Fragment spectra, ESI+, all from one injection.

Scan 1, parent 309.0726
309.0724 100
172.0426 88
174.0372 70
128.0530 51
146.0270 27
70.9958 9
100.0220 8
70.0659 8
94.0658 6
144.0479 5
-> Tentatively CN1C(C(=O)O)CSC1C1CSC(c2ccccc2)=N1 (C14H16N2O2S2, [M+H]+). Class: Carboxylic acids and derivatives. Confidence 0.60. It comes off at 2.5 min.
Chance of each structure for C14H16N2O2S2 [M+H]+: CN1C(C(=O)O)CSC1C1CSC(c2ccccc2)=N1 (0.60); other (0.40)
Peak formulas, by exact mass: 70.0659 C4H8N+; 70.9958 C3H3S+; 94.0658 C6H8N+; 100.0220 C4H6NS+; 128.0530 C6H10NS+; 144.0479 C6H10NOS+; 146.0270 C5H8NO2S+; 172.0426 C7H10NO2S+; 174.0372 C10H8NS+; 309.0724 C14H17N2O2S2+ (precursor)

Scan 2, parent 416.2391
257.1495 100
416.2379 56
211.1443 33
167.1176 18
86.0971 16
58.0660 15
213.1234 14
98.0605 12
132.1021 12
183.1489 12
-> Ion formula probably C19H34N3O7+. A better scan would help confirm this. Confidence 0.64. It comes off at 2.5 min.
Peak formulas, by exact mass: 58.0660 C3H8N+; 86.0971 C5H12N+; 98.0605 C5H8NO+; 132.1021 C6H14NO2+; 167.1176 C9H15N2O+; 183.1489 C10H19N2O+; 211.1443 C11H19N2O2+; 213.1234 C10H17N2O3+; 257.1495 C12H21N2O4+; 416.2379 C19H34N3O7+ (precursor)

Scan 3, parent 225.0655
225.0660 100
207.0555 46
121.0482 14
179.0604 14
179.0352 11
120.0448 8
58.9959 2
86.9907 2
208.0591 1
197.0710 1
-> Tentatively phenazine-1-carboxylic acid, O=C(O)c1cccc2nc3ccccc3nc12 (C13H8N2O2, [M+H]+). Class: Diazanaphthalenes. Confidence 0.65. It comes off at 2.5 min.
Chance of each structure for C13H8N2O2 [M+H]+: phenazine-1-carboxylic acid, O=C(O)c1cccc2nc3ccccc3nc12 (0.65); other (0.35)
Peak formulas, by exact mass: 120.0448 C7H6NO+; 179.0604 C12H7N2+; 207.0555 C13H7N2O+; 225.0660 C13H9N2O2+ (precursor)

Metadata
Mass spectrometer: Q Exactive Focus
Study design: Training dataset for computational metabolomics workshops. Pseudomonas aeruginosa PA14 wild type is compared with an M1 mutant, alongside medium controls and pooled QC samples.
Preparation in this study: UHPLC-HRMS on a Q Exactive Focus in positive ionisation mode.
Run type: pooled QC
Method: UHPLC-HRMS Q Exactive Focus positive mode
Dataset: PA M1 PA14 dataset workshop material
